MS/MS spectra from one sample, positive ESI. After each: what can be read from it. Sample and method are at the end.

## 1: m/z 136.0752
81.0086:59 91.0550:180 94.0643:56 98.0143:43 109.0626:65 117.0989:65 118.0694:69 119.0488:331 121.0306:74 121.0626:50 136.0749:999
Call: Composition C8H10NO+; not identified further. This scan alone may not settle the call. It comes off at 0.5 min.
Assigned peaks: 136.0749 C8H10NO+ precursor | 119.0488 C8H7O+ loss of NH3 | 94.0643 C6H8N+ loss of C2H2O | 91.0550 C7H7+ loss of CH3NO

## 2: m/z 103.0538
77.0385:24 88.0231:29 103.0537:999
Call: Ion formula probably C8H7+. This scan alone may not settle the call. It comes off at 1.0 min.

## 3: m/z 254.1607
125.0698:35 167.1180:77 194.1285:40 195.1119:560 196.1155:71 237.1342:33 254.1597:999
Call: [M+H]+ of C11H19N5O2; a weak lead is Verpacamide A, NC(N)=NCCCC1NC(=O)C2CCCN2C1=O or something close to it. Class: Carboxylic acids and derivatives. It comes off at 1.3 min.
Structure candidates for C11H19N5O2 [M+H]+, most likely first: Verpacamide A, NC(N)=NCCCC1NC(=O)C2CCCN2C1=O (0.59) | something else (0.41)
Assigned peaks: 254.1597 C11H20N5O2+ precursor | 237.1342 C11H17N4O2+ loss of NH3 | 195.1119 C10H15N2O2+ loss of CH5N3 | 194.1285 C10H16N3O+ loss of CH4N2O | 167.1180 C9H15N2O+ loss of C2H5N3O | 125.0698 C6H9N2O+ loss of C5H11N3O

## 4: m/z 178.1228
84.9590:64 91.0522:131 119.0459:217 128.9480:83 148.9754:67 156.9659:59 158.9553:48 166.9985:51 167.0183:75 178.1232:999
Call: Ion formula probably C11H16NO+. It comes off at 1.8 min.

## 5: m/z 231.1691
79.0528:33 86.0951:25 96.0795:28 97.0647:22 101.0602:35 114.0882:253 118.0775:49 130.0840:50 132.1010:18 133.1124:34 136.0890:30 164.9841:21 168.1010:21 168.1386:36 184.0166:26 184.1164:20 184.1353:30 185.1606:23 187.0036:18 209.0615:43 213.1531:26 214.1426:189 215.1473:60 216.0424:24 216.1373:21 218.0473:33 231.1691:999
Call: Ion formula probably C11H23N2O3+. This scan alone may not settle the call. It comes off at 2.1 min.

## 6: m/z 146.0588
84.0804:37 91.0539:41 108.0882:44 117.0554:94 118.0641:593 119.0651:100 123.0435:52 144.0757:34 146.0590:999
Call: Neutral losses: CO to 118.0641. Fragments with one fitting formula: 118.0641 C8H8N+, 91.0539 C7H7+, 84.0804 C5H10N+. No formula scored well. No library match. It comes off at 2.2 min.

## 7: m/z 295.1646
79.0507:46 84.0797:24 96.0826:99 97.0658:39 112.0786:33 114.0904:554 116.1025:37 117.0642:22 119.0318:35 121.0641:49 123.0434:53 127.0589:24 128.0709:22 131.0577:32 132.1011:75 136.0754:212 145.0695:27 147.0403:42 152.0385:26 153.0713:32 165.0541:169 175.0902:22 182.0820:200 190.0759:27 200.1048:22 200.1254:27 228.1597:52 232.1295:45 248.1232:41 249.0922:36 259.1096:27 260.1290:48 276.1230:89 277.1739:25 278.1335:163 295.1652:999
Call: Ion C15H23N2O4+, likely [M+H]+ of C15H22N2O4; structure open. Class: Carboxylic acids and derivatives. It comes off at 2.2 min.
Structure candidates for C15H22N2O4 [M+H]+, most likely first: 2-(6-aminohexanoylamino)-3-(4-hydroxyphenyl)propanoic acid, NCCCCCC(=O)NC(Cc1ccc(O)cc1)C(=O)O (0.39) | 2-(5-aminohexanoylamino)-3-(4-hydroxyphenyl)propanoic acid, CC(N)CCCC(=O)NC(Cc1ccc(O)cc1)C(=O)O (0.08) | CC(CN)CCC(=O)NC(Cc1ccc(O)cc1)C(=O)O (0.07) | CCC(CN)CC(=O)NC(Cc1ccc(O)cc1)C(=O)O (0.04) | something else (0.42)
Assigned peaks: 295.1652 C15H23N2O4+ precursor | 260.1290 C15H18NO3+ loss of H2O + NH3 | 228.1597 C12H22NO3+ loss of C3HNO | 165.0541 C9H9O3+ loss of C6H14N2O | 147.0403 C4H7N2O4+ loss of C11H16 | 136.0754 C8H10NO+ loss of C7H13NO3 | 132.1011 C6H14NO2+ loss of C9H9NO2 | 128.0709 C6H10NO2+ loss of C9H13NO2 | 123.0434 C7H7O2+ loss of C8H16N2O2 | 121.0641 C8H9O+ loss of C7H14N2O3 | 114.0904 C6H12NO+ loss of C9H11NO3 | 84.0797 C5H10N+

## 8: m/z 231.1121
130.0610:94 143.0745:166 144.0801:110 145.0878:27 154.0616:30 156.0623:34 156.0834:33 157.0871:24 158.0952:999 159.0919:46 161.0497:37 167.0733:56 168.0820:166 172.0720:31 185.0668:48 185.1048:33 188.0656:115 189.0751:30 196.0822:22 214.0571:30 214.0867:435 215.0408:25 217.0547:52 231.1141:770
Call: Candidate ion formulas, none certain: C13H15N2O2+, score 0.99. If right, neutral C13H14N2O2, [M+H]+. If C13H15N2O2+: assigned ions: 214.0867 C13H12NO2+, 159.0919 C10H11N2+, 158.0952 C11H12N+, 144.0801 C10H10N+. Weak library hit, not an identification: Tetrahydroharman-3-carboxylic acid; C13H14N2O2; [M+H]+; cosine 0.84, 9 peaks. It comes off at 2.5 min.

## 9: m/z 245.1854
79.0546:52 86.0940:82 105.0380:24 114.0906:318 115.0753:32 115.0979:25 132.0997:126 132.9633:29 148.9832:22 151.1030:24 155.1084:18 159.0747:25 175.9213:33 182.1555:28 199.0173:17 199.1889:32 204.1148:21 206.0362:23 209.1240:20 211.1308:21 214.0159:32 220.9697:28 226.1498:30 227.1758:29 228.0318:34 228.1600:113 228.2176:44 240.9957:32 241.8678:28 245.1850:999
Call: Ion C12H25N2O3+, likely [M+H]+ of C12H24N2O3; structure open. It comes off at 2.5 min.
Structure candidates for C12H24N2O3 [M+H]+, most likely first: N-(6-aminohexanoyl)-6-aminohexanoic acid, NCCCCCC(=O)NCCCCCC(=O)O (0.14) | 2-(6-aminohexanoylamino)-3-methylpentanoic acid, CCC(C)C(NC(=O)CCCCCN)C(=O)O (0.13) | something else (0.73)
Assigned peaks: 245.1850 C12H25N2O3+ precursor | 228.1600 C12H22NO3+ loss of NH3 | 227.1758 C12H23N2O2+ loss of H2O | 115.0753 C6H11O2+ loss of C6H14N2O | 114.0906 C6H12NO+ loss of C6H13NO2 | 79.0546 C6H7+ loss of C6H18N2O3

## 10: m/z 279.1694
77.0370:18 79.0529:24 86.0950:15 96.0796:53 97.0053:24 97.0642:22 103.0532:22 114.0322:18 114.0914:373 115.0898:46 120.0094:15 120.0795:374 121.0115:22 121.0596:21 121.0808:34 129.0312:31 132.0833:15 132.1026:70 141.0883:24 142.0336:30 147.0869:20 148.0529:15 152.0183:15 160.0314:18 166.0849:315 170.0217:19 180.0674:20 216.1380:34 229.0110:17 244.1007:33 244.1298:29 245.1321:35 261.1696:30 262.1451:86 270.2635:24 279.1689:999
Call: Ion C15H23N2O3+, likely [M+H]+ of C15H22N2O3; structure open. Class: Carboxylic acids and derivatives. It comes off at 2.7 min.
Structure candidates for C15H22N2O3 [M+H]+, most likely first: 2-(5-aminohexanoylamino)-3-phenylpropanoic acid, CC(N)CCCC(=O)NC(Cc1ccccc1)C(=O)O (0.13) | 2-(6-aminohexanoylamino)-3-phenylpropanoic acid, NCCCCCC(=O)NC(Cc1ccccc1)C(=O)O (in silico) (0.11) | 2-[(5-amino-4-methylpentanoyl)amino]-3-phenylpropanoic acid, CC(CN)CCC(=O)NC(Cc1ccccc1)C(=O)O (0.03) | something else (0.73)
Assigned peaks: 279.1689 C15H23N2O3+ precursor | 216.1380 C14H18NO+ loss of CH5NO2 | 166.0849 C9H12NO2+ loss of C6H11NO | 132.1026 C6H14NO2+ loss of C9H9NO | 121.0596 C3H9N2O3+ loss of C12H14 | 114.0914 C6H12NO+ loss of C9H11NO2 | 103.0532 C8H7+ loss of C7H16N2O3 | 97.0642 C6H9O+ loss of C9H14N2O2 | 96.0796 C6H10N+ loss of C9H13NO3

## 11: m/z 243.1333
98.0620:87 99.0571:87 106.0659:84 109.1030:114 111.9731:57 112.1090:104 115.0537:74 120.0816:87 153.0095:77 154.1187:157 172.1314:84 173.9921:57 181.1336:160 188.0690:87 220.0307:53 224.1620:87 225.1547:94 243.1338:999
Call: Composition C11H19N2O4+; not identified further. This scan alone may not settle the call. It comes off at 2.7 min.

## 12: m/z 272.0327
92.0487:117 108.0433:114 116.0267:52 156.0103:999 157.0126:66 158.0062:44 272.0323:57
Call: Fragments with one fitting formula: 92.0487 C6H6N+. Candidate ion formulas, none certain: C9H10N3O5S+, score 0.11. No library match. It comes off at 2.8 min.

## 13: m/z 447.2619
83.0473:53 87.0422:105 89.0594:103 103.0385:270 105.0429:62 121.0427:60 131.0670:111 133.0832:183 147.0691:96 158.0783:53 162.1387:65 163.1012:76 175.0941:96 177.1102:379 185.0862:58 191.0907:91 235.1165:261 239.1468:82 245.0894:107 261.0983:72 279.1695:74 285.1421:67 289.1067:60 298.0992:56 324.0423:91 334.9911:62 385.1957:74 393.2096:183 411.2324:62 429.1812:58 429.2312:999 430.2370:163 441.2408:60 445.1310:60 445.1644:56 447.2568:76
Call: Fragments with one fitting formula: 103.0385 C4H7O3+, 89.0594 C4H9O2+. No formula scored well. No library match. It comes off at 2.8 min.

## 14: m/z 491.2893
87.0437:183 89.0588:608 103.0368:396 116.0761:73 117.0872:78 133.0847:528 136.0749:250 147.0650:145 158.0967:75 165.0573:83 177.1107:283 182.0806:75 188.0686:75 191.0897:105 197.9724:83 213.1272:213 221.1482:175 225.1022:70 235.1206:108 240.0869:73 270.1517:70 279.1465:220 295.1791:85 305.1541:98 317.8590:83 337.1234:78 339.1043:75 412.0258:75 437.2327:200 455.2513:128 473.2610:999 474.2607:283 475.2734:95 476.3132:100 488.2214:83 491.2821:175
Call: Neutral losses: NH3 to 474.2607. Fragments with one fitting formula: 158.0967 C11H12N+, 89.0588 C4H9O2+, 87.0437 C4H7O2+. No formula scored well. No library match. It comes off at 2.9 min.

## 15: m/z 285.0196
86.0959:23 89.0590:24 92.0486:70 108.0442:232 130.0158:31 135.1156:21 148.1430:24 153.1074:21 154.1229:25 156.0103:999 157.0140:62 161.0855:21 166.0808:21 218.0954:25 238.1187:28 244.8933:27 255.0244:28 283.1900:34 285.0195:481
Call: Tentatively Sulfachloropyridazine, Nc1ccc(S(=O)(=O)Nc2ccc(Cl)nn2)cc1 (C10H9ClN4O2S, [M+H]+). Class: Benzene and substituted derivatives. This scan alone may not settle the call. It comes off at 3.0 min.
Structure candidates for C10H9ClN4O2S [M+H]+, most likely first: Sulfachloropyridazine, Nc1ccc(S(=O)(=O)Nc2ccc(Cl)nn2)cc1 (0.52) | Sulfaclozine, Nc1ccc(S(=O)(=O)Nc2cncc(Cl)n2)cc1 (0.21) | something else (0.27)
Assigned peaks: 285.0195 C10H10ClN4O2S+ precursor | 156.0103 C6H6NO2S+ loss of C4H4ClN3 | 108.0442 C6H6NO+ loss of C4H4ClN3OS | 92.0486 C6H6N+ loss of C4H4ClN3O2S

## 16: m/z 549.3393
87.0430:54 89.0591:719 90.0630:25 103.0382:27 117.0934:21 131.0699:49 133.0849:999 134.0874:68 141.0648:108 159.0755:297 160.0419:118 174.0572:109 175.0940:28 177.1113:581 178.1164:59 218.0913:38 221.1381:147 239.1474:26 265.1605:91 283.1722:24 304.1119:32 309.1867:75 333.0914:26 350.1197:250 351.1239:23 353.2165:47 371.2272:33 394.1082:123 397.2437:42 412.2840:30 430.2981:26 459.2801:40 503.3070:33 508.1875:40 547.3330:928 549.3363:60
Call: Fragments with one fitting formula: 159.0755 C6H11N2O3+, 141.0648 C6H9N2O2+, 89.0591 C4H9O2+, 87.0430 C4H7O2+. No formula scored well. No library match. It comes off at 3.0 min.

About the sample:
Organism or sample type: Homo sapiens
Acquired on: maXis impact HD
Preparation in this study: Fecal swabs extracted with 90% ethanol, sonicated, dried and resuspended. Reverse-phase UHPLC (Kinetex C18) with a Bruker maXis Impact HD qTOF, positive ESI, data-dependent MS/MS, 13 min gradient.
Material: stool (fecal swab)
Extract: 90% ethanol-water
Method: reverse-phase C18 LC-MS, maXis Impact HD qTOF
Dataset: American Gut Phase 1 - Metabolomics
